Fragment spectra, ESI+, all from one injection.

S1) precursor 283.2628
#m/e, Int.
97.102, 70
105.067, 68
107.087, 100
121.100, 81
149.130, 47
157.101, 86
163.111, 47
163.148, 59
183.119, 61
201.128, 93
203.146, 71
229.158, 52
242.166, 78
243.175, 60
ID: Ion formula probably C18H35O2+. Some main peaks are unassigned, so the spectrum may be mixed. Eluted at 169 s.

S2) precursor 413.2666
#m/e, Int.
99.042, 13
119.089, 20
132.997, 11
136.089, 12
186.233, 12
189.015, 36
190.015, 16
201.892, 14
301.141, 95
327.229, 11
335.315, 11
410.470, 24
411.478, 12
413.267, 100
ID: Ion formula probably C24H38NaO4+. Eluted at 900 s.

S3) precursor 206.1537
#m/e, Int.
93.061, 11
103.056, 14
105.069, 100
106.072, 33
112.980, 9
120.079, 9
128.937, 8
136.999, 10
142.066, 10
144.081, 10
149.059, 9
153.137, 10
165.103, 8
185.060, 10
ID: Ion C13H20NO+, likely [M+H]+ of C13H19NO; structure open. Eluted at 69 s.
Peak assignments: 144.081: C10H10N+; 120.079: C8H10N+; 105.069: C8H9+; 103.056: C8H7+
Ranked candidates for C13H19NO [M+H]+: Amfepramone, CCN(CC)C(C)C(=O)c1ccccc1 (0.11); 3-methyl-n-(2-phenylethyl)butanamide, CC(C)CC(=O)NCCc1ccccc1 (0.05); 2-Methylbutyric acid 2-phenylethylamide, CCC(C)C(=O)NCCc1ccccc1 (0.03); something else (0.81)

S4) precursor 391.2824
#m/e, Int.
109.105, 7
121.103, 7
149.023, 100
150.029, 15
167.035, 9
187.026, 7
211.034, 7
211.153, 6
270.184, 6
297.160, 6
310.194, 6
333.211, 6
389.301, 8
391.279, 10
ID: Ion C24H39O4+, likely [M+H]+ of C24H38O4; structure open. Likely class: Benzene and substituted derivatives. Eluted at 904 s.
Peak assignments: 167.035: C8H7O4+; 149.023: C8H5O3+

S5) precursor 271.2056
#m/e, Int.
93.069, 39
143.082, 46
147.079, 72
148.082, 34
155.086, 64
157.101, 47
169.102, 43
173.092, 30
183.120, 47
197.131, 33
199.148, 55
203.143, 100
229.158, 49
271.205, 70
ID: Ion formula probably C19H27O+. Eluted at 171 s.
Peak assignments: 271.205: C19H27O+ (precursor); 229.158: C16H21O+; 203.143: C14H19O+; 199.148: C15H19+; 197.131: C15H17+; 169.102: C13H13+; 157.101: C12H13+; 155.086: C12H11+; 147.079: C10H11O+; 93.069: C7H9+

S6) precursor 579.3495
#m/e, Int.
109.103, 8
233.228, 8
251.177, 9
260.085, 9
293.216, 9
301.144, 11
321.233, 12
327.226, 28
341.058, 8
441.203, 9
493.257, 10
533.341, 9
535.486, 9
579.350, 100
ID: Precursor loses CH2O2 to 533.341. Low-mass fragments fit 109.103 C8H13+. No confident formula. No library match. Eluted at 644 s.

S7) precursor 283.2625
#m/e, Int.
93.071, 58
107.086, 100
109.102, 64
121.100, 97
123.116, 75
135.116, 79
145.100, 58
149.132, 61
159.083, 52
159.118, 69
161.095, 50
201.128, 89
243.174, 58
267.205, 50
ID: Ion formula probably C18H35O2+. Some main peaks are unassigned, so the spectrum may be mixed. Eluted at 889 s.

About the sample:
MS platform: maXis
Run details: run type: blank
Data set: Cave Bacteria Metabolic Profiling
